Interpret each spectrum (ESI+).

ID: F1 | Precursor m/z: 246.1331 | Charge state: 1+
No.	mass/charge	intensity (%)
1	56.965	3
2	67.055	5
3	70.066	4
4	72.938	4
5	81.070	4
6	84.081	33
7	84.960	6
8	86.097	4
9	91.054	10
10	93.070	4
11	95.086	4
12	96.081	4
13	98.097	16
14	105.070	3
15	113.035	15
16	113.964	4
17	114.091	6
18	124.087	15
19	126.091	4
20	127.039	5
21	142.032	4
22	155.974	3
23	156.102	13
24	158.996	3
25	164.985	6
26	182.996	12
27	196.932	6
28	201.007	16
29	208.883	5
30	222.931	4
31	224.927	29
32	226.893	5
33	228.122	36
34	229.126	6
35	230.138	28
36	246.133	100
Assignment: Neutral losses: H2O to 228.122, C5H8O4 to 114.091, C6H10O5 to 84.081. Tentative composition C11H20NO5+. This spectrum alone may not be enough to confirm it. RT 376 s.

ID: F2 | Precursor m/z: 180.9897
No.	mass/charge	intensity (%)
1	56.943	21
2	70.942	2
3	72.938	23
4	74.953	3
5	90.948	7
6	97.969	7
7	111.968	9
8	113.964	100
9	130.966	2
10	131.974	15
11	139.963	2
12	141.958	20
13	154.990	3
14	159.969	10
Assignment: Composition C6H6KO4+; not identified further. This ion alone may not settle the call. Much of the strong signal is not assigned to this ion. RT 373 s.

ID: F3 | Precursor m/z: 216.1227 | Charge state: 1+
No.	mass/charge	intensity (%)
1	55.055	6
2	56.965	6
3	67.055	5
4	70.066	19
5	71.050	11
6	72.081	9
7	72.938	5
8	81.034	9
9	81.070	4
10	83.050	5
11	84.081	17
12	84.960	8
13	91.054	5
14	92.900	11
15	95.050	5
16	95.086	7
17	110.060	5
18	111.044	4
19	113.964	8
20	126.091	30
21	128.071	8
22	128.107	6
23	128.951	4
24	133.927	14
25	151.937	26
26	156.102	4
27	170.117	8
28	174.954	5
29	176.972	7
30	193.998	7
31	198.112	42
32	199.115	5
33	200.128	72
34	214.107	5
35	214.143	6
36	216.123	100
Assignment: Neutral losses: H2O to 198.112, CH2O2 to 170.117, C5H8O4 to 84.081, C6H10O4 to 70.066. Composition C10H18NO4+; not identified further. RT 376 s.

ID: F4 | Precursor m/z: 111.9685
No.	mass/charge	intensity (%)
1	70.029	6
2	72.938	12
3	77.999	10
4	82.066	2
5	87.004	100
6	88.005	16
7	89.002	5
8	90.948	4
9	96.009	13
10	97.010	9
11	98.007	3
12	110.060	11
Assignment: Formula: undetermined. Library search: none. RT 376 s.

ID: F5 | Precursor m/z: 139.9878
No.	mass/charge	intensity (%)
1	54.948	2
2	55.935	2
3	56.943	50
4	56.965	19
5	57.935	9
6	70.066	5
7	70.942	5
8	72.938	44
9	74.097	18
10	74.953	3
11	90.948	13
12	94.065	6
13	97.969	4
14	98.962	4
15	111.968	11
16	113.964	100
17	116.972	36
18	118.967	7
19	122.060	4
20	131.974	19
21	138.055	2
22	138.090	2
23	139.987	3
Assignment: Likely inorganic or metal-containing ion. RT 373 s.

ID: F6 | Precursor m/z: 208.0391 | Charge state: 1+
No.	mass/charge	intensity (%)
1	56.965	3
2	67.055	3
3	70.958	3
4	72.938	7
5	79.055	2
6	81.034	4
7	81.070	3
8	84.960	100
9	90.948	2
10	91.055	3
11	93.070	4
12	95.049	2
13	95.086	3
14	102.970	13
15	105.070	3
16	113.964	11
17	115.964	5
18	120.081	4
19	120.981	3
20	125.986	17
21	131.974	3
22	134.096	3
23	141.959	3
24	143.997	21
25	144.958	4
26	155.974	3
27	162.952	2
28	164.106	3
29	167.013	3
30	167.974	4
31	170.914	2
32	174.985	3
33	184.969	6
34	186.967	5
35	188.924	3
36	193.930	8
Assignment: Likely inorganic or metal-containing ion. RT 374 s.

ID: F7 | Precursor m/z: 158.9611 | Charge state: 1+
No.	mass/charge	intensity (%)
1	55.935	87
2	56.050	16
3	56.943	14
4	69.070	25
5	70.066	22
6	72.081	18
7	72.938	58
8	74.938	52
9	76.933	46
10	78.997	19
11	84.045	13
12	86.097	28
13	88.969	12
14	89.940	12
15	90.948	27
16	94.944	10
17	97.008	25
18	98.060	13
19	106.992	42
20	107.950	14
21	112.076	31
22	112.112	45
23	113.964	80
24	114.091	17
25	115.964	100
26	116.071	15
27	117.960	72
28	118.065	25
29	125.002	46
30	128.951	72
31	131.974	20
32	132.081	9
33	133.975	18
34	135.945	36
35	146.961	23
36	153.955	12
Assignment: Likely inorganic or metal-containing ion. RT 375 s.

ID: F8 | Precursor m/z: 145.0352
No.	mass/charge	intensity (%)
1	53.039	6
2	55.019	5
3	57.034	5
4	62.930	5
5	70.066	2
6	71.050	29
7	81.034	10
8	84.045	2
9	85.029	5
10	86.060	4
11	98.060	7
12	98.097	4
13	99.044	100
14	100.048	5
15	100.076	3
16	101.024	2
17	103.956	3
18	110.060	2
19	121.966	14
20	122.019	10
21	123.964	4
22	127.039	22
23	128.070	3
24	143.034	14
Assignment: Likely inorganic or metal-containing ion. A better scan would help confirm this. RT 373 s.

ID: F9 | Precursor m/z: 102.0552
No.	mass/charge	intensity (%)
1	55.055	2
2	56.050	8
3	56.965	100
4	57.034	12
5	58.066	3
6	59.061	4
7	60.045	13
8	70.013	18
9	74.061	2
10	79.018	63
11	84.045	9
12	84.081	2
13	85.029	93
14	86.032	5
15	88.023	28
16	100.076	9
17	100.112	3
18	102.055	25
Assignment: Neutral losses: NH3 to 85.029, C2H2O to 60.045, CH3NO to 57.034. Tentative composition C4H8NO2+. Much of the strong signal is not assigned to this ion. RT 373 s.

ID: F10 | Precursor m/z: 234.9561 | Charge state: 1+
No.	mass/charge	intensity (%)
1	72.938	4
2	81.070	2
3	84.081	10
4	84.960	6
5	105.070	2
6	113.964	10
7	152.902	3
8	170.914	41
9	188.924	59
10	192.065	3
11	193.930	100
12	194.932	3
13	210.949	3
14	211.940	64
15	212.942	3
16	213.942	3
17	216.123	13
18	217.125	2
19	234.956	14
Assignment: Likely inorganic or metal-containing ion. RT 374 s.

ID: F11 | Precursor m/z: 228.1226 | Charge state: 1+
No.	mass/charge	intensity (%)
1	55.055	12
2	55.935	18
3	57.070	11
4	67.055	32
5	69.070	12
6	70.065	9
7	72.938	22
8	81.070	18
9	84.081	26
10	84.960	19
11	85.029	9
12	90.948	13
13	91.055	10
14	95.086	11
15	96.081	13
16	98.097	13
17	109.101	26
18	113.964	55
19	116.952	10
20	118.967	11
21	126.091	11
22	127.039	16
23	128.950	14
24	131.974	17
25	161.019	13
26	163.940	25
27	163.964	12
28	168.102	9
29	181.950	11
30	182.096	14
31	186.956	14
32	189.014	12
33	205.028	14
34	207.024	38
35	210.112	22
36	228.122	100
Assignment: Neutral losses: H2O to 210.112, C2H4O2 to 168.102, C5H8O4 to 96.081. Composition C11H18NO4+; not identified further. A better scan would help confirm this. RT 375 s.

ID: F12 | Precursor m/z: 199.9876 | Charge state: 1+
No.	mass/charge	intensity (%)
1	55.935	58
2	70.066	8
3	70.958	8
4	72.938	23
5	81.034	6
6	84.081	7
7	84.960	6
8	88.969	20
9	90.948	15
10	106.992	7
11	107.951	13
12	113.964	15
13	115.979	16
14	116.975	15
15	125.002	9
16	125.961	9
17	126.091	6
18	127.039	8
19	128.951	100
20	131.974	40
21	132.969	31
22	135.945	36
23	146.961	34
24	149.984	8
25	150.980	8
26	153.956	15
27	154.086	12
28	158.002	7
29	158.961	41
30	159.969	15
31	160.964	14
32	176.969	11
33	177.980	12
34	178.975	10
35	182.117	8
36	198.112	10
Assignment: Likely inorganic or metal-containing ion. RT 376 s.

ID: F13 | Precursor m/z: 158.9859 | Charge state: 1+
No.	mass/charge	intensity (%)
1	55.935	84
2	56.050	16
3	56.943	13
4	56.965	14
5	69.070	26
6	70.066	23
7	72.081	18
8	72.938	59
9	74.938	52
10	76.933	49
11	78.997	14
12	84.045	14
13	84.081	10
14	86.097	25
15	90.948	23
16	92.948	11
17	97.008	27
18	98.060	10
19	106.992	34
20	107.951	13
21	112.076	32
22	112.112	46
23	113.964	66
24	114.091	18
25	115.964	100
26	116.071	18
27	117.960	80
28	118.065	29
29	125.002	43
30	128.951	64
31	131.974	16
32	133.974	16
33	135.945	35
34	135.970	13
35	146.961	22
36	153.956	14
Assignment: Likely inorganic or metal-containing ion. RT 373 s.

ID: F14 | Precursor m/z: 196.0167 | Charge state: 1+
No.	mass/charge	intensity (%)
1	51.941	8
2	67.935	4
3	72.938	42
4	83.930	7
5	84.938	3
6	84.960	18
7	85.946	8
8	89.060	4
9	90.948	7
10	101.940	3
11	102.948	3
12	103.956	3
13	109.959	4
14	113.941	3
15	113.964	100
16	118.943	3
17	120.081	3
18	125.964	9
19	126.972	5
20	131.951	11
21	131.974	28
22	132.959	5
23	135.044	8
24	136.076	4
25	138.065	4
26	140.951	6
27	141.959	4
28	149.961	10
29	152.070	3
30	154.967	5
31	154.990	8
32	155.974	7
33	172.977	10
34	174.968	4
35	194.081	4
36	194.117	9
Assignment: Likely inorganic or metal-containing ion. RT 374 s.

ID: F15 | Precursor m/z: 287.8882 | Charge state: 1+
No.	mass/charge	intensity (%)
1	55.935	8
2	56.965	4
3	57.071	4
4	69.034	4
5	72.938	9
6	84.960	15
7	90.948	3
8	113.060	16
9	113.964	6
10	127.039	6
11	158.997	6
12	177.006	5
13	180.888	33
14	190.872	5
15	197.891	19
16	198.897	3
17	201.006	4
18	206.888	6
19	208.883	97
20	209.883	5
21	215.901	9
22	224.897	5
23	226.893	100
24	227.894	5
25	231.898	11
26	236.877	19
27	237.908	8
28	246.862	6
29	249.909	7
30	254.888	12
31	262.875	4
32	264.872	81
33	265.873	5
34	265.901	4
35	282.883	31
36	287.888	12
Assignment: Likely inorganic or metal-containing ion. RT 375 s.

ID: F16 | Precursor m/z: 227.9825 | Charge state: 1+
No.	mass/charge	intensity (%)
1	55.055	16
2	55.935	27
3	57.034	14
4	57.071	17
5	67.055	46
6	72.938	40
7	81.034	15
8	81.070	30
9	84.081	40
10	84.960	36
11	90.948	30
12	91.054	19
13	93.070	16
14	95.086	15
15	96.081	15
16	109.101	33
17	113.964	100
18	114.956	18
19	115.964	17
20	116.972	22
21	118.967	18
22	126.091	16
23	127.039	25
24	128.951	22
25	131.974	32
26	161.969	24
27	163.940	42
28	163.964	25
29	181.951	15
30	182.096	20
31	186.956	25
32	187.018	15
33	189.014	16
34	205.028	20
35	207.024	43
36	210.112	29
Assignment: Reads as iron adduct ion (FeC6H8N2O4+). RT 376 s.

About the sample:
Sample origin: Mus musculus
Acquired on: Q Exactive Plus
Method: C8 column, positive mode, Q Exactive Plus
Strain: C3H/HeJ
Time: 17 days after infection
Health: acute Chagas disease
Treatment: infected, carnitine
Material: liver
Data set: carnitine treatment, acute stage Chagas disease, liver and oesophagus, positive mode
